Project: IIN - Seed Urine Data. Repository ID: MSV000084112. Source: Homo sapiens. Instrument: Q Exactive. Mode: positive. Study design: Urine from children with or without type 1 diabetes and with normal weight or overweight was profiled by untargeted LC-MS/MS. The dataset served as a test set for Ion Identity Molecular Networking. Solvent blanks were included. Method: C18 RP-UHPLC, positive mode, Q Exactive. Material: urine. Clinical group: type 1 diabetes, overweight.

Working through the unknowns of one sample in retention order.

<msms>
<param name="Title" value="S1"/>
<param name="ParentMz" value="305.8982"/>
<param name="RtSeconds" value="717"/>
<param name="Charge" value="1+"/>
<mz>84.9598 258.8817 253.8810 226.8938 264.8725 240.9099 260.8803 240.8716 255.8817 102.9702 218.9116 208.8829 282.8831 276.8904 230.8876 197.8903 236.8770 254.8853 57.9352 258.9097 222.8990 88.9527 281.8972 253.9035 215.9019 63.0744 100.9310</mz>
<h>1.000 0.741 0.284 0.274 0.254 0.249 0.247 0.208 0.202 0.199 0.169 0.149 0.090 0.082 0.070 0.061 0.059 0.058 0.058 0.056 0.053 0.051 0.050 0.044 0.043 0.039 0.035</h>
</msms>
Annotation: Likely inorganic or metal-containing ion.

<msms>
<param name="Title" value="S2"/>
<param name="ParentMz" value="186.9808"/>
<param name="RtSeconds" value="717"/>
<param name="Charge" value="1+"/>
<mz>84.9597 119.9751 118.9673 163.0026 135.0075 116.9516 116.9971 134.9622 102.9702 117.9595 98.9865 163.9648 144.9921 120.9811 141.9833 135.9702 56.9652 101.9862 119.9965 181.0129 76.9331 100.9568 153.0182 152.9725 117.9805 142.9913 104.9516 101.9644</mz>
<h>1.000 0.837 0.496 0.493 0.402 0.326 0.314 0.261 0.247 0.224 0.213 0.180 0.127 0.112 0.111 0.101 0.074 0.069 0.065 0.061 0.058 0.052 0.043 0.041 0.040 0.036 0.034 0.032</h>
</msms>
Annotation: Likely inorganic or metal-containing ion.

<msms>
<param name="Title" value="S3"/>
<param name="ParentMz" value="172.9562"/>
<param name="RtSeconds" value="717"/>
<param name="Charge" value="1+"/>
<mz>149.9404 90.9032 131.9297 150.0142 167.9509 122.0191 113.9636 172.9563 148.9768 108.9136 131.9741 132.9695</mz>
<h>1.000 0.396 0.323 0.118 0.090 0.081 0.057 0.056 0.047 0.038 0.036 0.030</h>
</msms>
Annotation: Likely inorganic or metal-containing ion.

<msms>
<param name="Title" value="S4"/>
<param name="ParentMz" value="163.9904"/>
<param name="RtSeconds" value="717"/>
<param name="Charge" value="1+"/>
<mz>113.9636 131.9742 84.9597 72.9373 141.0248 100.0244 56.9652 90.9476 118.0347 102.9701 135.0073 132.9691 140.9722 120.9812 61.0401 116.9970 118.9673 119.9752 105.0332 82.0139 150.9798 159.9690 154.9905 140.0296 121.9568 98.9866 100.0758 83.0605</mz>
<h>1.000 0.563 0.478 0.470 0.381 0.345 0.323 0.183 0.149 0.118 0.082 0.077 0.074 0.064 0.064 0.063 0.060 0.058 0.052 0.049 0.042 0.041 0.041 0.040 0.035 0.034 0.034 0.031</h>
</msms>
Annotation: Likely inorganic or metal-containing ion.

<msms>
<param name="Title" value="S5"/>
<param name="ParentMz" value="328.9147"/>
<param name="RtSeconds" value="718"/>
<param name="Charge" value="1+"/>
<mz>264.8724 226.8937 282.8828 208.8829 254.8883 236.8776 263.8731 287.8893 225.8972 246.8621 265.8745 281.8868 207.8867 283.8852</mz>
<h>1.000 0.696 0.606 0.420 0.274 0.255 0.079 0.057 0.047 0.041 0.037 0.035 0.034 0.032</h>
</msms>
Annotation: Likely inorganic or metal-containing ion.

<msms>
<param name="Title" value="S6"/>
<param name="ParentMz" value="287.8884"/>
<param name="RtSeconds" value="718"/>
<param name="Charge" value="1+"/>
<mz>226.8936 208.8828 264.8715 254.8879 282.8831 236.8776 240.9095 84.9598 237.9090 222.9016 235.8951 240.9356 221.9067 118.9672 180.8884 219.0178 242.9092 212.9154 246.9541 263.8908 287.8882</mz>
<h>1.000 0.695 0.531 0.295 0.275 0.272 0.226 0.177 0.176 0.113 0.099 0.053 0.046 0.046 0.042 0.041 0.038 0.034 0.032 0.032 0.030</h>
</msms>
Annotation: Likely inorganic or metal-containing ion.

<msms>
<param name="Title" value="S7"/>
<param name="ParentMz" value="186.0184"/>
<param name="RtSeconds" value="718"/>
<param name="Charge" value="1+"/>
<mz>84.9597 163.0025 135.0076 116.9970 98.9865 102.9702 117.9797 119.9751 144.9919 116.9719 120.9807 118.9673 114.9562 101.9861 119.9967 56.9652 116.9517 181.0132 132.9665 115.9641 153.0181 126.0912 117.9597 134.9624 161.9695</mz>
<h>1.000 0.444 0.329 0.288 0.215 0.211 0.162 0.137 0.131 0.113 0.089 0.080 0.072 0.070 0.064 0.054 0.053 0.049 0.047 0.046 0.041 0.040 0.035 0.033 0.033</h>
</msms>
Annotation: Likely inorganic or metal-containing ion.

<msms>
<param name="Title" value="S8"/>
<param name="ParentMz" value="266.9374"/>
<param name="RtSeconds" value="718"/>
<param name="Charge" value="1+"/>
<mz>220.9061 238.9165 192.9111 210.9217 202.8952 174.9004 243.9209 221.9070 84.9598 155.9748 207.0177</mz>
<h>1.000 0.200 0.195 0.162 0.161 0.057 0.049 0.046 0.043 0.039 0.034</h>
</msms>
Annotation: Likely inorganic or metal-containing ion.

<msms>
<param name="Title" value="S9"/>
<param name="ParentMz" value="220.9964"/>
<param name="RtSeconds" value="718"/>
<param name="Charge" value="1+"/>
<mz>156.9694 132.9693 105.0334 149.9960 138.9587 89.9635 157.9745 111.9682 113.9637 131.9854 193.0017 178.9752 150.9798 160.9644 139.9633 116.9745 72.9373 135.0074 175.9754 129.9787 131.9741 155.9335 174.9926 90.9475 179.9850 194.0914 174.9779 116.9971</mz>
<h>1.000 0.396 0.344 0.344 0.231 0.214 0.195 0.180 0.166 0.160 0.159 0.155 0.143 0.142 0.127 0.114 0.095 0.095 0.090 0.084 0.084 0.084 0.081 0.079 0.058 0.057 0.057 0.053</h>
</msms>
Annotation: Likely inorganic or metal-containing ion.

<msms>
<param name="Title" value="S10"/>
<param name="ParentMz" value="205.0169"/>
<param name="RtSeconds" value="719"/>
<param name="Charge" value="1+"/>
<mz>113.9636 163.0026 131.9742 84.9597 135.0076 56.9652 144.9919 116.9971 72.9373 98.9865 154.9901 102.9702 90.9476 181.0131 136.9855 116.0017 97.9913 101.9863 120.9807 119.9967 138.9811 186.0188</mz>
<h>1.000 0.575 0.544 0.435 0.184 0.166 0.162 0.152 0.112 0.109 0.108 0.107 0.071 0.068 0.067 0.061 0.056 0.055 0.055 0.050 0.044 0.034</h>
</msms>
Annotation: Likely inorganic or metal-containing ion.

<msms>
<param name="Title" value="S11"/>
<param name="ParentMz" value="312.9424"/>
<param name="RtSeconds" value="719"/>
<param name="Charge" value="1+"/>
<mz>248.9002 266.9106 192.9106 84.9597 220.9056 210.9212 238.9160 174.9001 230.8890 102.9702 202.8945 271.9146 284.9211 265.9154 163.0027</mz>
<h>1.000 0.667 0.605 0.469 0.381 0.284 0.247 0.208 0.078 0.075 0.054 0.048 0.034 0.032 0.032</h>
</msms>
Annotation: Likely inorganic or metal-containing ion.

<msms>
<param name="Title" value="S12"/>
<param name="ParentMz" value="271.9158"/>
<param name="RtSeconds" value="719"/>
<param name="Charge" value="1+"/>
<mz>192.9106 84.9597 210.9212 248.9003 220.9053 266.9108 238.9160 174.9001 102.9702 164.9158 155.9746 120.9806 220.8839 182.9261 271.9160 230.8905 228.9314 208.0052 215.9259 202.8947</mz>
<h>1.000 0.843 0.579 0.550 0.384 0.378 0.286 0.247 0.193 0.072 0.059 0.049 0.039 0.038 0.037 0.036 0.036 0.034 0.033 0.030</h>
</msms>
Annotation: Likely inorganic or metal-containing ion.

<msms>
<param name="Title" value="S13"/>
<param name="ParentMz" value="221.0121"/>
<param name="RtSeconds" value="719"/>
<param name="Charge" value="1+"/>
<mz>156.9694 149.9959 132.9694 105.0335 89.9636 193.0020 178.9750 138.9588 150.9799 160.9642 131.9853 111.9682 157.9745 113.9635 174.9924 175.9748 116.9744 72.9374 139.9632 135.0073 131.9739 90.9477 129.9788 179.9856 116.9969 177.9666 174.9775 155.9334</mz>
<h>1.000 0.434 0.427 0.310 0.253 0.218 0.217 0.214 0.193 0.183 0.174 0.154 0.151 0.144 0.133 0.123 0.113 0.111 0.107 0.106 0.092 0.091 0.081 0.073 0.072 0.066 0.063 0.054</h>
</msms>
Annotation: Likely inorganic or metal-containing ion.

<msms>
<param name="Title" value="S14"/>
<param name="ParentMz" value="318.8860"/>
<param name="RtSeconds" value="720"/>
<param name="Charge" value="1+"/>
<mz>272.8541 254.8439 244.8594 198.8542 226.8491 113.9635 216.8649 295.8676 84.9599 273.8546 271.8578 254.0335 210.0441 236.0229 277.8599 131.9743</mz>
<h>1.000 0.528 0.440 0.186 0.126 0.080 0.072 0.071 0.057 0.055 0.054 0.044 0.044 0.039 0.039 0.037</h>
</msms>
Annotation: Likely inorganic or metal-containing ion.

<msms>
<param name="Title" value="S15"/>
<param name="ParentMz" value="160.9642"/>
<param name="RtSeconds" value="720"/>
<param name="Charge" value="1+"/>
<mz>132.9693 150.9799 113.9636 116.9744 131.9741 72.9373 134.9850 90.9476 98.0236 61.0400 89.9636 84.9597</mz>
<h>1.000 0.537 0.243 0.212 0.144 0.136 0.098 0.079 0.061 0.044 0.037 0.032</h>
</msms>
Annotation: Likely inorganic or metal-containing ion. A better scan would help confirm this.

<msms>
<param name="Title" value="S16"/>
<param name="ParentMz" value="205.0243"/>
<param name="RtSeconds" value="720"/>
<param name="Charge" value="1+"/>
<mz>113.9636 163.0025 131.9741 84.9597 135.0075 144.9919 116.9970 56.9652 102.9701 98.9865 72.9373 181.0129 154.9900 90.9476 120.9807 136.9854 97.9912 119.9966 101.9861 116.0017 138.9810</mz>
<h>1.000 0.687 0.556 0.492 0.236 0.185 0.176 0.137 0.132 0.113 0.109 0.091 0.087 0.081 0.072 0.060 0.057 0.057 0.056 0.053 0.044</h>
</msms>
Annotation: Likely inorganic or metal-containing ion.

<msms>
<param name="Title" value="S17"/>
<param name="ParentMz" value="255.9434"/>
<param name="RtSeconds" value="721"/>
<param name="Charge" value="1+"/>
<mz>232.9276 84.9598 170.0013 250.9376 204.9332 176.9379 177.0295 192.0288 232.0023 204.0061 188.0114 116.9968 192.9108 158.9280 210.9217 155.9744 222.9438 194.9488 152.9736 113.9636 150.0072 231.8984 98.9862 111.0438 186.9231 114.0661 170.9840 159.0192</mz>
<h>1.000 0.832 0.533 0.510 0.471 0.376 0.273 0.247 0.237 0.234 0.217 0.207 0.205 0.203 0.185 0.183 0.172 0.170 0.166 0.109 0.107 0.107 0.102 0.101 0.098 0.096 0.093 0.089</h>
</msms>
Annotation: Likely inorganic or metal-containing ion.

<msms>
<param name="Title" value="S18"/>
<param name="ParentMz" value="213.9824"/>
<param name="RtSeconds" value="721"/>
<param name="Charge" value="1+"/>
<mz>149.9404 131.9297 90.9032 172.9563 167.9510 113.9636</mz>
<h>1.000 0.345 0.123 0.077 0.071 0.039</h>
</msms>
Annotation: Likely inorganic or metal-containing ion.

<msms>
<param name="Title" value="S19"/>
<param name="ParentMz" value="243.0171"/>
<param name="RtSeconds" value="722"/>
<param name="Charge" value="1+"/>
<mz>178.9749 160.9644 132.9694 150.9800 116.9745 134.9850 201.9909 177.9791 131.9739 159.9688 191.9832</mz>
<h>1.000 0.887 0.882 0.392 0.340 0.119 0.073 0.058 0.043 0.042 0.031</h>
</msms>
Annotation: Likely inorganic or metal-containing ion.
